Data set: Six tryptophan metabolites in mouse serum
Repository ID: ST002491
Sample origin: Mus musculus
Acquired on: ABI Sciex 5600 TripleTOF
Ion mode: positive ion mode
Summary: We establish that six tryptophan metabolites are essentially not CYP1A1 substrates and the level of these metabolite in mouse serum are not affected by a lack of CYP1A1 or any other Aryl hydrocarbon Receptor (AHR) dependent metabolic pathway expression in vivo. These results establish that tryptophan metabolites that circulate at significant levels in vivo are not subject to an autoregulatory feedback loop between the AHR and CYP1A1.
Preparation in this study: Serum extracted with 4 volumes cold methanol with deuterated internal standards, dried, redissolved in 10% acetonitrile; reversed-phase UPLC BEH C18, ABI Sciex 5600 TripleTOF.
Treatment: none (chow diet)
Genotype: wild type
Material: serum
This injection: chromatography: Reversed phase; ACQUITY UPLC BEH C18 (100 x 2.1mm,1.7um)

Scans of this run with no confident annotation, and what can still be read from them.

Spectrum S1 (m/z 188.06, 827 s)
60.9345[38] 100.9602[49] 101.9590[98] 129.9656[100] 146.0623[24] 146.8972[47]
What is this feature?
Likely inorganic or metal-containing ion. This scan alone may not settle the call. Confidence 0.78.

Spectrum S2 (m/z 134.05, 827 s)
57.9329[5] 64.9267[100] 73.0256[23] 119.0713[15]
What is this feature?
Likely inorganic or metal-containing ion. This scan alone may not settle the call. Confidence 0.78.

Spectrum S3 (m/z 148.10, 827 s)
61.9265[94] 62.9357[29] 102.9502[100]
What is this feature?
Likely inorganic or metal-containing ion. This scan alone may not settle the call. Confidence 0.78.

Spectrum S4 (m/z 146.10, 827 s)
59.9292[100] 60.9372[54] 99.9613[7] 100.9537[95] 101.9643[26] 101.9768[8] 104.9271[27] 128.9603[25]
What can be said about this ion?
Likely inorganic or metal-containing ion. Confidence 0.80.

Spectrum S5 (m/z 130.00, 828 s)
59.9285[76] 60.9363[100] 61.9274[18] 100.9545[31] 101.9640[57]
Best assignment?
Likely inorganic or metal-containing ion. Confidence 0.80.

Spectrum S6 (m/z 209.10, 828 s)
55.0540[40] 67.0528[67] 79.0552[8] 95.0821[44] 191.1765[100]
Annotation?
Likely inorganic or metal-containing ion. This scan alone may not settle the call. Confidence 0.78.

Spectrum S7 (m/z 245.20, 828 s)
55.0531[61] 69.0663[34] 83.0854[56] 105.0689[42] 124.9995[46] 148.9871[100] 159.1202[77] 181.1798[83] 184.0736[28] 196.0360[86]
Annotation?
Likely inorganic or metal-containing ion. This scan alone may not settle the call. Confidence 0.78.

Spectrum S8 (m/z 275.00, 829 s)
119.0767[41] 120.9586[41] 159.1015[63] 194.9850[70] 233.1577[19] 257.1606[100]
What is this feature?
Likely inorganic or metal-containing ion. This scan alone may not settle the call. Confidence 0.78.
